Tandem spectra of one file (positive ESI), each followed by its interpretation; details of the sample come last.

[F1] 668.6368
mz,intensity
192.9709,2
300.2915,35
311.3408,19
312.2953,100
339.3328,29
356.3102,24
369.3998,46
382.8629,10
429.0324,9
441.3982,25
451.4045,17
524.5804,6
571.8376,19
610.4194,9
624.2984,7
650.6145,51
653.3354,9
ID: Ion formula probably C45H82NO2+. Eluted at 29.1 min.

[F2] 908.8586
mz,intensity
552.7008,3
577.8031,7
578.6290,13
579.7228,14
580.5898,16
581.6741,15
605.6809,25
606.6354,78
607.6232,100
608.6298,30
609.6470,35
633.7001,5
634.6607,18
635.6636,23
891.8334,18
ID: Ion formula probably C57H112NO6+. What was isolated is the M+2 isotope of that ion. Eluted at 29.1 min.

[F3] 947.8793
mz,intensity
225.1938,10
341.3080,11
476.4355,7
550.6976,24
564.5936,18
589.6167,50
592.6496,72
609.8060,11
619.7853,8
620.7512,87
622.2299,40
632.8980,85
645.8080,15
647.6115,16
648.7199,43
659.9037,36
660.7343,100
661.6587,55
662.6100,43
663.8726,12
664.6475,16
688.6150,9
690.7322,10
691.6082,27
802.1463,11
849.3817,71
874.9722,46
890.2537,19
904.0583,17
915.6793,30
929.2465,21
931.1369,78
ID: Ion formula probably C59H115N2O6+. This ion alone may not settle the call. Eluted at 29.1 min.

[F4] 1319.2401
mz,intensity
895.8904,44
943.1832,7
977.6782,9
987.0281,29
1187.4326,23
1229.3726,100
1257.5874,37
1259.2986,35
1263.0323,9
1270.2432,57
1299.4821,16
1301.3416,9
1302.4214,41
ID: Ion formula probably C90H160NO4+. This ion alone may not settle the call. Eluted at 29.2 min.

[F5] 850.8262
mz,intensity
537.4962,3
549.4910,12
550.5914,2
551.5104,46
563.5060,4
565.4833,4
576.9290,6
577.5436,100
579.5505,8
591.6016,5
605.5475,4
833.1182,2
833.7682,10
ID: Ion formula probably C54H108NO5+. Eluted at 29.2 min.

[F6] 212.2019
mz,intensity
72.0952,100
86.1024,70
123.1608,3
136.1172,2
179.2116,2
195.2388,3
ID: Ion formula probably C13H26NO+. A better scan would help confirm this. Some main peaks are unassigned, so the spectrum may be mixed. Eluted at 29.2 min.

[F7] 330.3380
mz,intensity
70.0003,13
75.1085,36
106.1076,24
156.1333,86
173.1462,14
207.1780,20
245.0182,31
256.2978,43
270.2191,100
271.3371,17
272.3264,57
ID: Ion formula probably C20H44NO2+. Some main peaks are unassigned, so the spectrum may be mixed. Eluted at 29.3 min.

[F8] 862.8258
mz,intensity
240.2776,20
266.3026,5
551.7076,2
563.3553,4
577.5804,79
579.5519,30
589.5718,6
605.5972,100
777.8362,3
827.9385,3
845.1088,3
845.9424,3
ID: Ion formula probably C55H108NO5+. A better scan would help confirm this. Eluted at 29.3 min.

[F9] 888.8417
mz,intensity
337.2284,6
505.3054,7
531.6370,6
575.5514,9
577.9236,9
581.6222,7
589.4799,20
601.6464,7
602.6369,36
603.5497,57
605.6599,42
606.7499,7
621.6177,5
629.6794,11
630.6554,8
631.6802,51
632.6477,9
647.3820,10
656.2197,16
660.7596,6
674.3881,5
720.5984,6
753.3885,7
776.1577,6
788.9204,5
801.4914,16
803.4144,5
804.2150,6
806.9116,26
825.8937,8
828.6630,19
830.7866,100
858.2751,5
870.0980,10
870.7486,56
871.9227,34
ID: Ion formula probably C57H110NO5+. Eluted at 29.3 min.

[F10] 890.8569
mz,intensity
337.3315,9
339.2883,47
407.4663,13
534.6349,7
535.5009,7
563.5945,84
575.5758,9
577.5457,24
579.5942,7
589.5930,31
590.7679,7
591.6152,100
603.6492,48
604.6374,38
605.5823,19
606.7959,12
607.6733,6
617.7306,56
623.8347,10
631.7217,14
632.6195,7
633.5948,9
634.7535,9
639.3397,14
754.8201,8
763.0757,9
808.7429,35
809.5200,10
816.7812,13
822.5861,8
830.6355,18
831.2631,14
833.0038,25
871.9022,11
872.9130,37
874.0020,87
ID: Ion formula probably C57H112NO5+. Eluted at 29.4 min.

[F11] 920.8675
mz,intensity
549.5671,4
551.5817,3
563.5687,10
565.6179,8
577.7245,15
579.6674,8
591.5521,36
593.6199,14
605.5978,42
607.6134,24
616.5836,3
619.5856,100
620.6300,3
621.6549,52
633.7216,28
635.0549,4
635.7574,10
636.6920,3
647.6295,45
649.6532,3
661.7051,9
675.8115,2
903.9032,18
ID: Ion formula probably C58H114NO6+. Eluted at 29.4 min.

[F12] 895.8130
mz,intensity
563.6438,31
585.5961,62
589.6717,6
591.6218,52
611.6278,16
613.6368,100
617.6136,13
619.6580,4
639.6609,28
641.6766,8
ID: Ion formula probably C57H108NaO5+. This ion alone may not settle the call. Eluted at 29.4 min.

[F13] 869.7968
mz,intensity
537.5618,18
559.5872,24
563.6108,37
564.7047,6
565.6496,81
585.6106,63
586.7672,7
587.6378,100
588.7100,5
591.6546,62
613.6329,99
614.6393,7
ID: Ion formula probably C55H106NaO5+. This ion alone may not settle the call. Eluted at 29.4 min.

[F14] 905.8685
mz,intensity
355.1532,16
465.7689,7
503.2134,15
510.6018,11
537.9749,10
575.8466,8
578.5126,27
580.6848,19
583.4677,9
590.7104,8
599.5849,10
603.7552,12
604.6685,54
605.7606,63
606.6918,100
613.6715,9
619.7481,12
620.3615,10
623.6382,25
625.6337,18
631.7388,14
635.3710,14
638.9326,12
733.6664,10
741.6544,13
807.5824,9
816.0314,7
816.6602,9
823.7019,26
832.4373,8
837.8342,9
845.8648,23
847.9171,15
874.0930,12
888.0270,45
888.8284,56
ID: Ion formula probably C57H113N2O5+. This ion alone may not settle the call. Eluted at 29.4 min.

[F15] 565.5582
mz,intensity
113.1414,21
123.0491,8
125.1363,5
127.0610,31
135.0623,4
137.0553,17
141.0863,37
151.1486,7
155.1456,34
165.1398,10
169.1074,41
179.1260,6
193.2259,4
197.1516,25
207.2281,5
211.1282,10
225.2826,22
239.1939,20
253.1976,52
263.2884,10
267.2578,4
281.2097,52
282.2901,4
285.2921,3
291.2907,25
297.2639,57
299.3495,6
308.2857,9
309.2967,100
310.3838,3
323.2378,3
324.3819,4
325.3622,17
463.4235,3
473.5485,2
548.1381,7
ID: By mass alone: 165.1398 C10H17N2+, 151.1486 C11H19+. Eluted at 29.4 min.

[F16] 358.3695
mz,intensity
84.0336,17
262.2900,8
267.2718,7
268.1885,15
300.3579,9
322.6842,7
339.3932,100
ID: Ion formula probably C22H48NO2+. Some main peaks are unassigned, so the spectrum may be mixed. Eluted at 29.4 min.

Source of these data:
Sample origin: Homo sapiens
MS platform: LTQ Orbitrap Velos
Run details: strain: HEK293T; treatment: viral protein NSP7 plasmid; material: cells; time: 48 h
Study: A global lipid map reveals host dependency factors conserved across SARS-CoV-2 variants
